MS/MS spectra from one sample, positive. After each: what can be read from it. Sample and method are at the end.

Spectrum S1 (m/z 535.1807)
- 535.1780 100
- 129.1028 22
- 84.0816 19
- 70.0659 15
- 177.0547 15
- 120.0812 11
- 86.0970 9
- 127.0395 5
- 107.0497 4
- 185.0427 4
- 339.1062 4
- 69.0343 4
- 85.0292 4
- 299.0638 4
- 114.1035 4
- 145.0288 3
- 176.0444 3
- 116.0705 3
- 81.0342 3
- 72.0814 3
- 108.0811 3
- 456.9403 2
By mass alone: 129.1028 C6H13N2O+, 127.0395 C6H7O3+, 120.0812 C8H10N+, 114.1035 C5H12N3+, 108.0811 C7H10N+, 107.0497 C7H7O+, 86.0970 C5H12N+, 85.0292 C4H5O2+, 84.0816 C5H10N+, 81.0342 C5H5O+, 72.0814 C4H10N+, 70.0659 C4H8N+, 69.0343 C4H5O+. Often a marker: 120.0812 (phenylalanine immonium), 86.0970 (leucine or isoleucine immonium), 84.0816 (lysine or pipecolate immonium); isomers are possible. It comes off at 6.2 min.

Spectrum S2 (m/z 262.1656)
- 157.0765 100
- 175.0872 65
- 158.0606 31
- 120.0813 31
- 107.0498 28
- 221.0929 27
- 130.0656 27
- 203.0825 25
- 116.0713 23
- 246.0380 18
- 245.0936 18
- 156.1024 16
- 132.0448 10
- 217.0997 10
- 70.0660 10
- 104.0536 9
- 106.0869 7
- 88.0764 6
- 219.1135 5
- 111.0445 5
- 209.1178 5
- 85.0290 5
Best ion formula, uncertain: C12H24NO5+. This scan alone may not settle the call. Much of the strong signal is not assigned to this ion. It comes off at 6.2 min.

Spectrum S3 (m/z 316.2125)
- 102.0920 100 "C5H12NO+"
- 316.2126 66 "precursor"
- 107.0498 55 "C7H7O+"
- 104.0713 25 "C4H10NO2+"
- 123.1174 21 "C9H15+"
- 210.1131 16
- 81.0707 12 "C6H9+"
- 87.0448 7 "C4H7O2+"
- 62.0610 7 "C2H8NO+"
- 84.0816 6 "C5H10N+"
- 108.0531 6
- 103.0953 5
- 115.0396 5 "C5H7O3+"
- 128.1075 4 "C7H14NO+"
C16H30NO5+; most likely C16H29NO5 as [M+H]+. No structure assigned. Estimated probability 0.84. It comes off at 6.2 min.
Structure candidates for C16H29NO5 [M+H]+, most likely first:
  0.38 COC(=O)CCC(=O)OCCN1C(C)(C)CC(O)CC1(C)C
  0.62 something else

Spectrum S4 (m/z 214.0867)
- 168.0813 100 "C12H10N+"
- 154.0656 42 "C11H8N+"
- 214.0871 28 "precursor"
- 169.0862 21
- 137.0714 11
- 80.0503 9 "C5H6N+"
- 196.0764 8 "C13H10NO+"
- 155.0694 8
- 172.0761 8 "C11H10NO+"
- 170.0966 7 "C12H12N+"
- 167.0730 6
- 130.0659 4 "C9H8N+"
C13H12NO2+; most likely C13H11NO2 as [M+H]+. No structure assigned. Estimated probability 0.78. It comes off at 6.2 min.

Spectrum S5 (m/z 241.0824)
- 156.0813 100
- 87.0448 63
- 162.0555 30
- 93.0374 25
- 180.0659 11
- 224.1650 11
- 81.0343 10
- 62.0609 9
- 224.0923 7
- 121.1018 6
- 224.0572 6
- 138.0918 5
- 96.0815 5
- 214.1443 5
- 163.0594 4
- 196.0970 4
Best ion formula, uncertain: C10H13N2O5+. This spectrum alone may not be enough to confirm it. Much of the strong signal is not assigned to this ion. It comes off at 6.2 min.

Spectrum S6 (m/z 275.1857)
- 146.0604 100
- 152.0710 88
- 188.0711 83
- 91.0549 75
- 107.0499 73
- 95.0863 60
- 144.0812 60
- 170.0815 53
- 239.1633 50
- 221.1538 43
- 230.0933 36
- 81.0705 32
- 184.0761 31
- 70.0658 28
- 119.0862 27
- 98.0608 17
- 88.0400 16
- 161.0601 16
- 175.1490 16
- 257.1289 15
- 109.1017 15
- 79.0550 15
Neutral losses: 3 H2O to 221.1538. By mass alone: 146.0604 C9H8NO+, 144.0812 C10H10N+, 109.1017 C8H13+, 98.0608 C5H8NO+, 95.0863 C7H11+, 81.0705 C6H9+, 70.0658 C4H8N+. Often a marker: 70.0658 (proline immonium); isomers are possible. It comes off at 6.3 min.

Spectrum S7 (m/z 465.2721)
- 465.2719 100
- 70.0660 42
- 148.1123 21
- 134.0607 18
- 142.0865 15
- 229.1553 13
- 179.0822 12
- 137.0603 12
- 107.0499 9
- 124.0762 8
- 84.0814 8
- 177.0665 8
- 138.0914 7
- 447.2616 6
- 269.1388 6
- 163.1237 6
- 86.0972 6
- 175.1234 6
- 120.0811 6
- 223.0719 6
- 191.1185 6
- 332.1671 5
By mass alone: 163.1237 C10H15N2+, 124.0762 C7H10NO+, 120.0811 C8H10N+, 107.0499 C7H7O+, 86.0972 C5H12N+, 84.0814 C5H10N+. Often a marker: 84.0814 (lysine or pipecolate immonium); isomers are possible. It comes off at 6.3 min.

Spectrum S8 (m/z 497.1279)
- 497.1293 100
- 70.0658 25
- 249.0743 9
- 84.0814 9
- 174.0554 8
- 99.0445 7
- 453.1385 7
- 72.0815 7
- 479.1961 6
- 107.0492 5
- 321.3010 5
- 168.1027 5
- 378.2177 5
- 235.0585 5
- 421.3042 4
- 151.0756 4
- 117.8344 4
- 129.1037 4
Neutral losses: CO2 to 453.1385. By mass alone: 168.1027 C9H14NO2+, 107.0492 C7H7O+, 99.0445 C5H7O2+, 84.0814 C5H10N+, 72.0815 C4H10N+, 70.0658 C4H8N+. Often a marker: 84.0814 (lysine or pipecolate immonium), 70.0658 (proline immonium); isomers are possible. It comes off at 6.3 min.

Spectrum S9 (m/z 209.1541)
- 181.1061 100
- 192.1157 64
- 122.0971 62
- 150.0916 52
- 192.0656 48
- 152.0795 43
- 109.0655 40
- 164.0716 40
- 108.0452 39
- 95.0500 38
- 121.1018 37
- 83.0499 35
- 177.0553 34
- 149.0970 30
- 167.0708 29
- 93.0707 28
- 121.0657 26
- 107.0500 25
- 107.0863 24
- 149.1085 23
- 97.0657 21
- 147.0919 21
By mass alone: 149.1085 C9H13N2+, 149.0970 C10H13O+, 121.1018 C9H13+, 121.0657 C8H9O+, 109.0655 C7H9O+, 107.0863 C8H11+, 107.0500 C7H7O+, 97.0657 C6H9O+, 95.0500 C6H7O+, 93.0707 C7H9+, 83.0499 C5H7O+. It comes off at 6.3 min.

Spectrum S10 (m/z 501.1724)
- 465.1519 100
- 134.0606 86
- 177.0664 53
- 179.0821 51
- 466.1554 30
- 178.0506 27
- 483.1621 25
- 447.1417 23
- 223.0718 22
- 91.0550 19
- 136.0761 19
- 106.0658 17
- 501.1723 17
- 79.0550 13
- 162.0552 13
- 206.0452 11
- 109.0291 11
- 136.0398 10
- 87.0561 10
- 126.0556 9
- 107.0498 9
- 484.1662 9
Neutral losses: 2 H2O to 465.1519, 3 H2O to 447.1417, C12H20O10 to 177.0664. By mass alone: 136.0761 C8H10NO+, 126.0556 C6H8NO2+, 109.0291 C6H5O2+, 107.0498 C7H7O+, 106.0658 C7H8N+, 91.0550 C7H7+, 87.0561 C3H7N2O+, 79.0550 C6H7+. Often a marker: 136.0761 (tyrosine immonium), 91.0550 (benzyl or tropylium); isomers are possible. It comes off at 6.3 min.

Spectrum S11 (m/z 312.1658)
- 73.0657 100 "C4H9O+"
- 133.0865 49 "C6H13O3+"
- 278.1033 24
- 236.0921 23
- 208.0975 16 "C11H14NO3+"
- 105.0917 15 "C5H13O2+"
- 253.1192 14
- 85.0293 10 "C4H5O2+"
- 260.0924 8
- 250.1083 8
- 164.1077 7 "C10H14NO+"
- 74.0691 5
- 210.1138 4 "C11H16NO3+"
- 55.0551 4 "C4H7+"
C12H26NO8+; most likely C12H22O8 as [M+NH4]+. No structure assigned. Estimated probability 0.83. It comes off at 6.3 min.

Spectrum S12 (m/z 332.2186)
- 173.1291 100 "C8H17N2O2+"
- 201.1240 66 "C9H17N2O3+"
- 72.0816 36 "C4H10N+"
- 101.0717 23 "C4H9N2O+"
- 74.0609 19 "C3H8NO+"
- 128.1075 16 "C7H14NO+"
- 188.0711 14
- 107.0499 12 "C7H7O+"
- 174.1328 11
- 146.0604 11 "C9H8NO+"
- 98.9850 10
- 137.0602 9 "C8H9O2+"
- 202.1276 8
- 170.1181 8 "C9H16NO2+"
- 86.0970 8 "C5H12N+"
- 84.0452 7 "C4H6NO+"
- 129.1028 6 "C6H13N2O+"
- 56.0505 6 "C3H6N+"
- 121.0652 6 "C8H9O+"
- 332.2164 6 "precursor"
- 132.1025 5 "C6H14NO2+"
- 132.0810 5 "C9H10N+"
C15H30N3O5+; most likely C15H29N3O5 as [M+H]+. No structure assigned. Estimated probability 0.95. It comes off at 6.3 min.
Structure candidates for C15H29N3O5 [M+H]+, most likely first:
  0.22 Thr-Val-Ile, CCC(C)C(NC(=O)C(NC(=O)C(N)C(C)O)C(C)C)C(=O)O
  0.12 Thr-Val-Leu, CC(C)CC(NC(=O)C(NC(=O)C(N)C(C)O)C(C)C)C(=O)O
  0.66 something else

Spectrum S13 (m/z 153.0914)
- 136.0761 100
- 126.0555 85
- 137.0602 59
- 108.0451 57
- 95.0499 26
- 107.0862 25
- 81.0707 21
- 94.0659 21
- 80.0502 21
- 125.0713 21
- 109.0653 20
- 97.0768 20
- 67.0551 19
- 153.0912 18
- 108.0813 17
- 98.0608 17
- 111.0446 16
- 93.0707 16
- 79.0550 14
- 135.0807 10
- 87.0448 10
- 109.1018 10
C9H13O2+; most likely C9H12O2 as [M+H]+. No structure assigned. Much of the strong signal is not assigned to this ion. It comes off at 6.3 min.

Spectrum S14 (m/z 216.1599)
- 155.0707 100
- 70.0660 100
- 173.0817 90
- 81.0343 68 "C5H5O+"
- 216.1596 61 "precursor"
- 111.0448 55 "C6H7O2+"
- 83.0499 48 "C5H7O+"
- 198.1493 48 "C11H20NO2+"
- 144.0812 47
- 69.0707 47 "C5H9+"
- 175.0877 39
- 109.0529 37
- 115.0764 33 "C6H11O2+"
- 199.0854 32
- 129.0554 31 "C6H9O3+"
- 171.1162 30
- 129.0699 28
- 105.0704 26 "C8H9+"
- 157.1016 26
- 199.1129 24
- 101.0601 24 "C5H9O2+"
- 189.1277 22
Best ion formula, uncertain: C11H22NO3+. Estimated probability 0.85. It comes off at 6.3 min.

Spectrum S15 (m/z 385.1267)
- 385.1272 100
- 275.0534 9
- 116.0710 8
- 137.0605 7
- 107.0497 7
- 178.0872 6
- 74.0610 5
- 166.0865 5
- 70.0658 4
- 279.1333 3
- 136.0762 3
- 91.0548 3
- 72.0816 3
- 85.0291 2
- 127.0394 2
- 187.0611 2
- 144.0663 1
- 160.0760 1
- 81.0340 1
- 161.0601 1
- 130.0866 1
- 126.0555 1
By mass alone: 144.0663 C6H10NO3+, 137.0605 C8H9O2+, 136.0762 C8H10NO+, 130.0866 C6H12NO2+, 127.0394 C6H7O3+, 126.0555 C6H8NO2+, 116.0710 C5H10NO2+, 107.0497 C7H7O+, 91.0548 C7H7+, 85.0291 C4H5O2+, 81.0340 C5H5O+, 72.0816 C4H10N+, 70.0658 C4H8N+. Often a marker: 136.0762 (tyrosine immonium), 91.0548 (benzyl or tropylium), 70.0658 (proline immonium); isomers are possible. It comes off at 6.3 min.

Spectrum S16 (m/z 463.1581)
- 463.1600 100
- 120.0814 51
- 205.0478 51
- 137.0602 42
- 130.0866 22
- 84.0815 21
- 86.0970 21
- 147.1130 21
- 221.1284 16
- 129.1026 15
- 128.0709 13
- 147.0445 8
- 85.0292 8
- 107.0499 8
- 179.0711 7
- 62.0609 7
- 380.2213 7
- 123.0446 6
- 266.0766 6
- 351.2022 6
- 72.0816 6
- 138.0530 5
By mass alone: 130.0866 C6H12NO2+, 129.1026 C6H13N2O+, 128.0709 C6H10NO2+, 123.0446 C7H7O2+, 120.0814 C8H10N+, 107.0499 C7H7O+, 86.0970 C5H12N+, 85.0292 C4H5O2+, 84.0815 C5H10N+, 72.0816 C4H10N+. Often a marker: 120.0814 (phenylalanine immonium), 86.0970 (leucine or isoleucine immonium), 84.0815 (lysine or pipecolate immonium); isomers are possible. Formula candidates: C19H23N6O8+, score 0.27. It comes off at 6.3 min.

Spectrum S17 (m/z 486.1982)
- 289.1076 100 "C16H17O5+"
- 271.0976 67
- 70.0660 22
- 290.1106 18
- 127.0393 16 "C6H7O3+"
- 107.0496 15 "C7H7O+"
- 85.0292 14 "C4H5O2+"
- 259.0967 14
- 102.0919 14
- 145.0502 12 "C6H9O4+"
- 163.0606 7 "C6H11O5+"
- 86.0970 6
- 137.0606 6 "C8H9O2+"
- 81.0343 5 "C5H5O+"
- 468.1370 5
- 108.0574 5
- 364.1616 5 "C15H26NO9+"
- 97.0292 5 "C5H5O2+"
- 72.0815 4
- 183.0654 4 "C9H11O4+"
- 272.1022 4
Best ion formula, uncertain: C22H32NO11+. Estimated probability 0.81. It comes off at 6.3 min.

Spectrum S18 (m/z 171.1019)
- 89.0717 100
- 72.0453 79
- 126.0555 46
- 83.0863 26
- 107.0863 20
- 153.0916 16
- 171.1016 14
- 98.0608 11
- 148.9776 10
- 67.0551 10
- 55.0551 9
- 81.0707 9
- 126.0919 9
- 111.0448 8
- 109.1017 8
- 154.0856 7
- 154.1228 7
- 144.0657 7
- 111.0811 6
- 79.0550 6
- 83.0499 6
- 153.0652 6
C9H15O3+; most likely C9H14O3 as [M+H]+. No structure assigned. Much of the strong signal is not assigned to this ion. It comes off at 6.3 min.

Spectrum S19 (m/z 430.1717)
- 430.1716 100 "precursor"
- 412.1616 95 "C19H26NO9+"
- 107.0499 41 "C7H7O+"
- 152.0709 39 "C8H10NO2+"
- 86.0972 39 "C5H12N+"
- 170.0814 34 "C8H12NO3+"
- 86.0609 34 "C4H8NO+"
- 188.0923 33 "C8H14NO4+"
- 413.1666 29
- 91.0550 27 "C7H7+"
- 72.0816 26 "C4H10N+"
- 74.0610 24 "C3H8NO+"
- 394.1512 23 "C19H24NO8+"
- 175.0373 20
- 268.1194 20 "C13H18NO5+"
- 128.0716 20 "C6H10NO2+"
- 122.0603 18 "C7H8NO+"
- 145.0652 17 "C10H9O+"
- 85.0294 16 "C4H5O2+"
- 73.0291 15 "C3H5O2+"
- 117.0704 14 "C9H9+"
- 140.0709 14 "C7H10NO2+"
C19H28NO10+; most likely C19H27NO10 as [M+H]+. No structure assigned. Estimated probability 0.76. It comes off at 6.3 min.

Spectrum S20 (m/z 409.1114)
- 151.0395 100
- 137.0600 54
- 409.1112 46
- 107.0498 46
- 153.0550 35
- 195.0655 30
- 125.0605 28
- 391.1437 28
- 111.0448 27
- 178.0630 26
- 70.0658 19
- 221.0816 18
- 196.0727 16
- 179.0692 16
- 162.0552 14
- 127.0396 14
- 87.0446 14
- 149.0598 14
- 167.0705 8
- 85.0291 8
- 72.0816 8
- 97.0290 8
By mass alone: 153.0550 C8H9O3+, 151.0395 C8H7O3+, 127.0396 C6H7O3+, 125.0605 C7H9O2+, 111.0448 C6H7O2+, 107.0498 C7H7O+, 97.0290 C5H5O2+, 87.0446 C4H7O2+, 85.0291 C4H5O2+, 72.0816 C4H10N+, 70.0658 C4H8N+. Often a marker: 70.0658 (proline immonium); isomers are possible. It comes off at 6.3 min.

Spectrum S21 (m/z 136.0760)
- 136.0762 100 "precursor"
- 122.0369 24
- 69.0344 9 "C4H5O+"
- 94.0421 7 "C6H6O+•"
- 118.0658 5 "C8H8N+"
- 91.0550 5 "C7H7+"
- 81.0707 4 "C6H9+"
- 80.0504 3 "C5H6N+"
- 108.0815 3 "C7H10N+"
- 67.0550 3 "C5H7+"
- 79.0551 3 "C6H7+"
- 109.0656 3 "C7H9O+"
- 95.0862 2
- 109.0766 2
- 68.0503 2 "C4H6N+"
- 95.0497 1 "C6H7O+"
The ion is C8H10NO+. Estimated probability 1.00. It comes off at 6.3 min.

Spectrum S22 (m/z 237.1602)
- 87.0449 100 "C4H7O2+"
- 237.1611 94 "precursor"
- 151.1235 69 "C9H15N2+"
- 152.1271 11
- 109.0767 11 "C6H9N2+"
- 220.0972 8
- 107.0499 8 "C7H7O+"
- 88.0482 7
- 150.0918 5 "C9H12NO+"
- 178.0867 4 "C10H12NO2+"
- 192.1023 4 "C11H14NO2+"
- 121.0653 4 "C8H9O+"
- 135.0814 4 "C9H11O+"
Best ion formula, uncertain: C13H21N2O2+. Estimated probability 0.88. It comes off at 6.3 min.

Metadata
Sample origin: Cyrtopodium glutiniferum
Acquired on: Q Exactive Plus
Preparation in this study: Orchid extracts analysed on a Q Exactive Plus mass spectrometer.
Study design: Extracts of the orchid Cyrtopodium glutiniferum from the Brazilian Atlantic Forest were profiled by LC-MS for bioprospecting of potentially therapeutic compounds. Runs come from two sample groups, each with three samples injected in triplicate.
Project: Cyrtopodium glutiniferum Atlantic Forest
